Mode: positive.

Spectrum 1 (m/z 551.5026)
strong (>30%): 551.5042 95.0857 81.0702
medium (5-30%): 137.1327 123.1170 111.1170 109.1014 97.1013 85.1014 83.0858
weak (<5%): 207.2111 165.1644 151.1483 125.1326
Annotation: Best ion formula, uncertain: C35H67O4+. Likely class: Glycerolipids. It comes off at 331 s.

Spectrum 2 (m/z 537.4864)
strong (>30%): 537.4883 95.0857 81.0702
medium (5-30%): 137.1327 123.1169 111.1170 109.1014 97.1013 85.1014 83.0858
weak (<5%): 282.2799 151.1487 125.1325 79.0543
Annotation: By mass alone: 123.1169 C9H15+, 111.1170 C8H15+, 109.1014 C8H13+, 97.1013 C7H13+, 95.0857 C7H11+, 85.1014 C6H13+, 83.0858 C6H11+, 81.0702 C6H9+. Tentative formulas, best first: C34H65O4+ 0.37. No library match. It comes off at 328 s.

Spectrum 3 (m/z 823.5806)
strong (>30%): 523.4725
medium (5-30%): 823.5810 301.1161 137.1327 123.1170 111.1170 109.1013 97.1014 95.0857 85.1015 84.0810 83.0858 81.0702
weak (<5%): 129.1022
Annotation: Fragment formulas: 523.4725 C33H63O4+, 301.1161 C9H22N2O7P+. Tentatively CCCCCCCCCCCCCCC(=O)OCC(COP(=O)(O)OCC(O)COC(=O)C(N)CCCCN)OC(=O)CCCCCCCCCCCCCC or a related isomer (C42H83N2O11P, [M+H]+). Likely class: Glycerophospholipids. It comes off at 327 s.
Ranked candidates for C42H83N2O11P [M+H]+: CCCCCCCCCCCCCCC(=O)OCC(COP(=O)(O)OCC(O)COC(=O)C(N)CCCCN)OC(=O)CCCCCCCCCCCCCC, p=0.32 | CC(C)CCCCCCCCCCCC(=O)OCC(COP(=O)(O)OCC(O)COC(=O)C(N)CCCCN)OC(=O)CCCCCCCCCCCC(C)C (in silico), p=0.06 | other, p=0.62

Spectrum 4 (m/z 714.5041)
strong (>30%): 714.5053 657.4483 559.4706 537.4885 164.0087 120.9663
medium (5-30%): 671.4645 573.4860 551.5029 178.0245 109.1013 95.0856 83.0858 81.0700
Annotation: Mass differences fit C2H8NO4P to 573.4860. The ion is C37H74NNaO8P+. Likely class: Glycerophospholipids. It comes off at 333 s.

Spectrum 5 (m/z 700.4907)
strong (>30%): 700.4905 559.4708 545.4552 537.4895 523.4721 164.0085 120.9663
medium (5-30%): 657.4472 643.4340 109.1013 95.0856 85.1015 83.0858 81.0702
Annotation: Mass differences fit C2H8NO4P to 559.4708. Fragment formulas: 657.4472 C34H67NaO8P+, 559.4708 C34H64NaO4+, 537.4895 C34H65O4+, 164.0085 C2H8NNaO4P+, 95.0856 C7H11+, 81.0702 C6H9+. The ion is C36H72NNaO8P+. Likely class: Glycerophospholipids. It comes off at 329 s.

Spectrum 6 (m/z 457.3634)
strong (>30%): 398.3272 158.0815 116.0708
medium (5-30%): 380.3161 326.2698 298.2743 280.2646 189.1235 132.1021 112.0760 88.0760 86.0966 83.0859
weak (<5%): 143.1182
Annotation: Likely formula C25H48N2O5 ([M+H]+, ion C25H49N2O5+). Likely class: Carboxylic acids and derivatives. This scan alone may not settle the call. It comes off at 330 s.

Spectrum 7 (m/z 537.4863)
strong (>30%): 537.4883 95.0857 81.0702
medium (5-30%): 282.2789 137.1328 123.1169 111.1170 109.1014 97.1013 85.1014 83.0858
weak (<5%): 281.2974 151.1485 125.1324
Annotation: By mass alone: 123.1169 C9H15+, 111.1170 C8H15+, 109.1014 C8H13+, 97.1013 C7H13+, 95.0857 C7H11+, 85.1014 C6H13+, 83.0858 C6H11+, 81.0702 C6H9+. Tentative formulas, best first: C34H65O4+ 0.37. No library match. It comes off at 333 s.

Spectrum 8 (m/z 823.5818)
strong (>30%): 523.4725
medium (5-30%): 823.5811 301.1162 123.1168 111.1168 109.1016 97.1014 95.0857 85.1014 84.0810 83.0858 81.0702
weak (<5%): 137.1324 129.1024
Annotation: Assigned ions: 523.4725 C33H63O4+, 301.1162 C9H22N2O7P+, 109.1016 C8H13+, 95.0857 C7H11+, 83.0858 C6H11+, 81.0702 C6H9+. Tentatively CCCCCCCCCCCCCCC(=O)OCC(COP(=O)(O)OCC(O)COC(=O)C(N)CCCCN)OC(=O)CCCCCCCCCCCCCC or a related isomer (C42H83N2O11P, [M+H]+). Likely class: Glycerophospholipids. It comes off at 332 s.
Ranked candidates for C42H83N2O11P [M+H]+: CCCCCCCCCCCCCCC(=O)OCC(COP(=O)(O)OCC(O)COC(=O)C(N)CCCCN)OC(=O)CCCCCCCCCCCCCC, p=0.32 | CC(C)CCCCCCCCCCCC(=O)OCC(COP(=O)(O)OCC(O)COC(=O)C(N)CCCCN)OC(=O)CCCCCCCCCCCC(C)C (in silico), p=0.06 | other, p=0.62

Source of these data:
Organism or sample type: Bacillus subtilis
Instrument: Q Exactive
Dataset: Bacillus-Fungus interaction IV
Tags: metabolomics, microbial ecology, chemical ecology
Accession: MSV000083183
